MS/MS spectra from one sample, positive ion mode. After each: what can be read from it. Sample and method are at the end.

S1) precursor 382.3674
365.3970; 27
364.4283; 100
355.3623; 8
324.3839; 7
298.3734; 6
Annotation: Ion formula C24H48NO2+; adduct and structure open. A better scan would help confirm this. Much of the strong signal is not assigned to this ion. Observed at 38.6 min.

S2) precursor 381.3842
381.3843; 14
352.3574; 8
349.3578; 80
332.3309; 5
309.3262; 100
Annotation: Best ion formula, uncertain: C24H49N2O+. A better scan would help confirm this. Confidence 0.69. Observed at 39.1 min.
Fragment ions: m/z 381.3843 C24H49N2O+ (precursor); m/z 352.3574 C23H46NO+ (loss of CH3N); m/z 349.3578 C23H45N2+ (loss of CH4O); m/z 332.3309 C23H42N+ (loss of CH7NO); m/z 309.3262 C20H41N2+ (loss of C4H8O)

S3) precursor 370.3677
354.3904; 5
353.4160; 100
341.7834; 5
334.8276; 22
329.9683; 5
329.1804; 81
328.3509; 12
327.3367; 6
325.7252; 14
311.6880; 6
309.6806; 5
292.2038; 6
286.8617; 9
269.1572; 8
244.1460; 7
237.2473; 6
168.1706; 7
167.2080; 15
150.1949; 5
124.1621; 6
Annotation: Best ion formula, uncertain: C23H48NO2+. A better scan would help confirm this. Much of the strong signal is not assigned to this ion. Observed at 38.3 min.

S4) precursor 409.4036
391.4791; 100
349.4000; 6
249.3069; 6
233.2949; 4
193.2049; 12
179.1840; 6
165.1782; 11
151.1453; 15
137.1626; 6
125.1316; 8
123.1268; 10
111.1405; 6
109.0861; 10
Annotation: Ion formula C27H53O2+; adduct and structure open. A better scan would help confirm this. Much of the strong signal is not assigned to this ion. Observed at 38.4 min.

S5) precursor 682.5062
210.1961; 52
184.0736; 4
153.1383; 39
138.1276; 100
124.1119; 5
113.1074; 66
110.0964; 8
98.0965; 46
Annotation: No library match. No formula scored well. Fragments with one fitting formula: 153.1383 C9H17N2+, 138.1276 C9H16N+, 113.1074 C6H13N2+, 110.0964 C7H12N+, 98.0965 C6H12N+. Observed at 38.6 min.

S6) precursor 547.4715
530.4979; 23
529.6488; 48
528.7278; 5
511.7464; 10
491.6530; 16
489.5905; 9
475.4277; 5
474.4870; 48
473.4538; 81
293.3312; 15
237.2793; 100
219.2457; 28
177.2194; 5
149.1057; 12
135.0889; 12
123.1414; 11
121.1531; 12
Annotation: Ion formula C35H63O4+; adduct and structure open. A better scan would help confirm this. Observed at 38.8 min.

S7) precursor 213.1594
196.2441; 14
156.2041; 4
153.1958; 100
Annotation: Ion formula C11H21N2O2+; adduct and structure open. A better scan would help confirm this. Much of the strong signal is not assigned to this ion. Observed at 39.3 min.

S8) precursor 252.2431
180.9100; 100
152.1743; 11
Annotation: Ion formula C15H30N3+; adduct and structure open. A better scan would help confirm this. Much of the strong signal is not assigned to this ion. Observed at 38.2 min.

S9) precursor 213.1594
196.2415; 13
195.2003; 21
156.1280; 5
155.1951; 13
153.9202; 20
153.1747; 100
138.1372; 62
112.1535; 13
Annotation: Best ion formula, uncertain: C11H21N2O2+. A better scan would help confirm this. Much of the strong signal is not assigned to this ion. Observed at 38.3 min.

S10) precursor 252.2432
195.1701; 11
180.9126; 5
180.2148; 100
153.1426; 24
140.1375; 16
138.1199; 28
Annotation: Ion formula C15H30N3+; adduct and structure open. A better scan would help confirm this. Much of the strong signal is not assigned to this ion. Observed at 39.2 min.

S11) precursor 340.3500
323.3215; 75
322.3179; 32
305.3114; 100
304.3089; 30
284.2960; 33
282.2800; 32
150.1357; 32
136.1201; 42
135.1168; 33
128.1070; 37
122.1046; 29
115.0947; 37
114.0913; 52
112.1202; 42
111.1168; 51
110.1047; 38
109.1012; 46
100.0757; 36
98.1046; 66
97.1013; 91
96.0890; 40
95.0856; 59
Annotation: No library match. No formula scored well. Fragments with one fitting formula: 135.1168 C10H15+, 111.1168 C8H15+, 109.1012 C8H13+, 97.1013 C7H13+, 95.0856 C7H11+. Observed at 39.4 min.

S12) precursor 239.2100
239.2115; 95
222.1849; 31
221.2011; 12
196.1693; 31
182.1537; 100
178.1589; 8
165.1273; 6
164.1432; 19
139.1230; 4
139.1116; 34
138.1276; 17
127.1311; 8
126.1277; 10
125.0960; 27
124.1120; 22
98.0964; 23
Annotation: C14H27N2O+; most likely C14H26N2O as [M+H]+. No structure assigned. Confidence 0.71. Observed at 39.2 min.
Fragment ions: m/z 239.2115 C14H27N2O+ (precursor); m/z 222.1849 C14H24NO+ (loss of NH3); m/z 221.2011 C14H25N2+ (loss of H2O); m/z 196.1693 C12H22NO+ (loss of C2H5N); m/z 182.1537 C11H20NO+ (loss of C3H7N); m/z 178.1589 C12H20N+ (loss of C2H7NO); m/z 165.1273 C11H17O+ (loss of C3H10N2); m/z 164.1432 C11H18N+ (loss of C3H9NO); m/z 139.1230 C8H15N2+; m/z 139.1116 C9H15O+; m/z 138.1276 C9H16N+; m/z 126.1277 C8H16N+; m/z 125.0960 C8H13O+; m/z 124.1120 C8H14N+; m/z 98.0964 C6H12N+

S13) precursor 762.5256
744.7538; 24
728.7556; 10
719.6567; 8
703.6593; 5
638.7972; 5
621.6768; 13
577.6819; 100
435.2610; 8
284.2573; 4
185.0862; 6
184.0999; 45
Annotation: Best ion formula, uncertain: C40H77NO10P+. A better scan would help confirm this. Much of the strong signal is not assigned to this ion. Observed at 39.1 min.

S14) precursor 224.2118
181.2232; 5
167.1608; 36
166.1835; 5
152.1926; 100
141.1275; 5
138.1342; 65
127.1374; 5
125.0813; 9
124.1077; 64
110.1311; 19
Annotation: Ion formula C13H26N3+; adduct and structure open. A better scan would help confirm this. Much of the strong signal is not assigned to this ion. Observed at 38.5 min.

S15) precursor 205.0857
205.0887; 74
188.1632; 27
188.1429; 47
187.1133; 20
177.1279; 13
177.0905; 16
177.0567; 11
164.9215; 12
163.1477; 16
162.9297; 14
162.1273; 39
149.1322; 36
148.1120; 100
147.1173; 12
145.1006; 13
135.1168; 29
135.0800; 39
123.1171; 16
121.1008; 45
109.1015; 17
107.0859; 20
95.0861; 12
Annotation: Ion formula C12H13O3+; adduct and structure open. A better scan would help confirm this. Observed at 39.3 min.

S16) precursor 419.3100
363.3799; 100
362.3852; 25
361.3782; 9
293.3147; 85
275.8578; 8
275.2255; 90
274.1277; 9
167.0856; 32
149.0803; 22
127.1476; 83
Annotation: Best ion formula, uncertain: C18H35N12+. A better scan would help confirm this. Much of the strong signal is not assigned to this ion. Observed at 39.1 min.

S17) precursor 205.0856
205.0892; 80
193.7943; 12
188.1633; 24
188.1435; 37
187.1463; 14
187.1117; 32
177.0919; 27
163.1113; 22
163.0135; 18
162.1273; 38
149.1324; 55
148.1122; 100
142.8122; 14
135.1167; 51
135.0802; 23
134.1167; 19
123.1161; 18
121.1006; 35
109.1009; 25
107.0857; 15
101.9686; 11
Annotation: Best ion formula, uncertain: C12H13O3+. A better scan would help confirm this. Observed at 38.2 min.

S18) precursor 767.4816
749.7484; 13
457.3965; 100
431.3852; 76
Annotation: Best ion formula, uncertain: C40H73NaO10P+. Observed at 39.3 min.
Fragment ions: m/z 431.3852 C27H52NaO2+

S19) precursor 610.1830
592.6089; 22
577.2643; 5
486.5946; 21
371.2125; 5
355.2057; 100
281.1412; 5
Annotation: Reads as siloxane background ion. A better scan would help confirm this. Confidence 0.93. Observed at 38.4 min.

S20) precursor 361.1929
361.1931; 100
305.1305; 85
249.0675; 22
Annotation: C21H30O3P+; most likely C21H29O3P as [M+H]+. No structure assigned. Class: Benzene and substituted derivatives. Confidence 0.70. Observed at 38.5 min.
Fragment ions: m/z 361.1931 C21H30O3P+ (precursor); m/z 305.1305 C17H22O3P+ (loss of C4H8); m/z 249.0675 C13H14O3P+
Chance of each structure for C21H29O3P [M+H]+: CC(C)(C)c1ccc(OP(C)(=O)Oc2ccc(C(C)(C)C)cc2)cc1 0.20; CC(C)(C)c1ccccc1OP(C)(=O)Oc1ccccc1C(C)(C)C (in silico) 0.04; not listed 0.76

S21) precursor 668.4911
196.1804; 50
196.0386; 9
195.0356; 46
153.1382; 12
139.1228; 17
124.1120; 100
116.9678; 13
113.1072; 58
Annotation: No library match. No formula scored well. Fragments with one fitting formula: 153.1382 C9H17N2+, 139.1228 C8H15N2+, 124.1120 C8H14N+, 113.1072 C6H13N2+. Observed at 38.7 min.

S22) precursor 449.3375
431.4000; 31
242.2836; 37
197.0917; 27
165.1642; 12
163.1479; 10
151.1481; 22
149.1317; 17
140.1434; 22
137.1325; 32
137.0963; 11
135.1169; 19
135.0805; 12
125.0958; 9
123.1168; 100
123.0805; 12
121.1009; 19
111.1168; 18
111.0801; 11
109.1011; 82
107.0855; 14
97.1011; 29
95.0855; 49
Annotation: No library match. Formula candidates: C26H45N2O4+ 0.39. Fragments with one fitting formula: 165.1642 C12H21+, 163.1479 C12H19+, 151.1481 C11H19+, 149.1317 C11H17+, 140.1434 C9H18N+, 137.1325 C10H17+, 137.0963 C9H13O+, 135.1169 C10H15+, 123.1168 C9H15+, 121.1009 C9H13+, 111.1168 C8H15+, 109.1011 C8H13+, 107.0855 C8H11+, 97.1011 C7H13+, 95.0855 C7H11+. Observed at 38.3 min.

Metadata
Species: Homo sapiens
Mass spectrometer: LTQ Orbitrap Velos
Time: 0 h
Method: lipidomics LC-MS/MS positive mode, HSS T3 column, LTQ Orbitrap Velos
Material: primary human airway epithelial cells
Treatment: mock infection
Title: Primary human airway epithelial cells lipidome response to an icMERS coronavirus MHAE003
